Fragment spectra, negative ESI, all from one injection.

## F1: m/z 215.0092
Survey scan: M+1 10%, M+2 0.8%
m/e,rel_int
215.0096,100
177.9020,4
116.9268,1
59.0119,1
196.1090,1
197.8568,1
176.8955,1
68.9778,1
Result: Reads as inorganic or metal-containing ion. This scan alone may not settle the call. Confidence 0.78. Eluted at 35 s. Collision energy 30.

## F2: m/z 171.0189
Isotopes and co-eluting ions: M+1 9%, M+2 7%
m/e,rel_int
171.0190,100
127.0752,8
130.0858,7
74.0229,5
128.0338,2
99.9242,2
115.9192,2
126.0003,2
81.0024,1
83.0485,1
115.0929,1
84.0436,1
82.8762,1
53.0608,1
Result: Tentative composition C8H8ClO2-. This ion alone may not settle the call. Eluted at 37 s. Collision energy 30.

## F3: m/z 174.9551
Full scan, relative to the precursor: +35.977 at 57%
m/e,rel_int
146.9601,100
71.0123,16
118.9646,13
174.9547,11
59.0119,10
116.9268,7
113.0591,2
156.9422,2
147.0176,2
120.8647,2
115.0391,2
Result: Reads as inorganic or metal-containing ion. Confidence 0.80. Eluted at 38 s. Collision energy 30.

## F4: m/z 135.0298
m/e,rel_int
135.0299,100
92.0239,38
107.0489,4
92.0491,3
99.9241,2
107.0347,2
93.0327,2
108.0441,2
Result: Tentative composition C4H7O5-. This ion alone may not settle the call. The spectrum may be mixed. Eluted at 36 s. Collision energy 30.

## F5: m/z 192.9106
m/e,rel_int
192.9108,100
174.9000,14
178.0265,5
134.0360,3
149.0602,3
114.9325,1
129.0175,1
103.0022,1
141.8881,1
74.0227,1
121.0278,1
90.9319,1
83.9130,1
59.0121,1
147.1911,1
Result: Mass differences fit H2O to 174.9000. No formula scored well. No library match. Eluted at 37 s. Collision energy 30.

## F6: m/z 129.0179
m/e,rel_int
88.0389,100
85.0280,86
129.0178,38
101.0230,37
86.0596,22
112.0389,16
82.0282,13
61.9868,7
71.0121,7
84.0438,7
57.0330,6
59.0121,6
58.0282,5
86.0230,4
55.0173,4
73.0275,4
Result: Ion formula C5H5O4-; adduct and structure open. This scan alone may not settle the call. The spectrum may be mixed. Eluted at 39 s. Collision energy 30.

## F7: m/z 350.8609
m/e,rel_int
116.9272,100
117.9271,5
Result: Reads as inorganic or metal-containing ion. Confidence 0.80. Eluted at 35 s. Collision energy 30.

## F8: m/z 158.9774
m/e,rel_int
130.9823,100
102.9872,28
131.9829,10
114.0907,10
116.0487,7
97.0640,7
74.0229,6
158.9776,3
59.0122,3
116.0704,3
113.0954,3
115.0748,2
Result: Mass differences fit CO to 130.9823. No formula scored well. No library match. The spectrum may be mixed. Eluted at 38 s. Collision energy 30.

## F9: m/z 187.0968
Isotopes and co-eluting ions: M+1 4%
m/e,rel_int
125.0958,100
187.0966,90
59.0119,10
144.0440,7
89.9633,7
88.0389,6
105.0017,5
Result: C9H15O4-; most likely C9H16O4 as [M-H]-. No structure assigned. Confidence 0.71. Eluted at 38 s. Collision energy 30.
Fragment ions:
- 59.0119: C2H3O2-
- 125.0958: C8H13O- (loss of CH2O3)
- 187.0966: C9H15O4- precursor

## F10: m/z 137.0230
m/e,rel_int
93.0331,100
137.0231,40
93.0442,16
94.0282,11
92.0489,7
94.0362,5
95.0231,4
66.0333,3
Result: Mass differences fit CO2 to 93.0331. Ranked ion formulas (unconfirmed): C7H5O3- (score 0.83, explains 37%). The first would be C7H6O3 as [M-H]-. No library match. The spectrum may be mixed. Eluted at 37 s. Collision energy 30.

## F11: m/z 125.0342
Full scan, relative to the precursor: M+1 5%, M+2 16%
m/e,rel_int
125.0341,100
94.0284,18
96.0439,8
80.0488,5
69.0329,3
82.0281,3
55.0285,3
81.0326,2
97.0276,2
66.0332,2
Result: C5H5N2O2-; most likely C5H6N2O2 as [M-H]-. No structure assigned. Eluted at 35 s. Collision energy 30.

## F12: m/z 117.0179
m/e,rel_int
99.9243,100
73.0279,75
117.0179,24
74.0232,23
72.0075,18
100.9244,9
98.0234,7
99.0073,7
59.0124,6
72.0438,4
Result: C4H5O4-; most likely C4H6O4 as [M-H]-. No structure assigned. The spectrum may be mixed. Eluted at 39 s. Collision energy 30.

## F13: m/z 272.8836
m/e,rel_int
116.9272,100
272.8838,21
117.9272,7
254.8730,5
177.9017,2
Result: Reads as inorganic or metal-containing ion. Confidence 0.80. Eluted at 35 s. Collision energy 30.

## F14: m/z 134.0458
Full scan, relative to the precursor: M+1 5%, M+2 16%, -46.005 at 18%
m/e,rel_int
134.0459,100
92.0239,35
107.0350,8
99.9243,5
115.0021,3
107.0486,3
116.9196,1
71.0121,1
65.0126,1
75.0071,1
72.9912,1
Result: Ion formula C5H4N5-; adduct and structure open. This scan alone may not settle the call. Confidence 0.90. Eluted at 36 s. Collision energy 30.
Fragment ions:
- 92.0239: C4H2N3- (loss of CH2N2)
- 107.0350: C4H3N4- (loss of HCN)
- 134.0459: C5H4N5- precursor

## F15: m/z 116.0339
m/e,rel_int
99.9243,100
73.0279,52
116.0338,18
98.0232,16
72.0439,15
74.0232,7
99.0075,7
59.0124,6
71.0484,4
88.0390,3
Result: Ion formula C4H6NO3-; adduct and structure open. The spectrum may be mixed. Eluted at 38 s. Collision energy 30.

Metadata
Source: Mus musculus
MS platform: Thermo Q Exactive Orbitrap
Sample metadata: treatment: unilateral ischemia-reperfusion (UIR); material: kidney; time: day 21 after surgery; strain: C57BL/6; method: negative mode
Project: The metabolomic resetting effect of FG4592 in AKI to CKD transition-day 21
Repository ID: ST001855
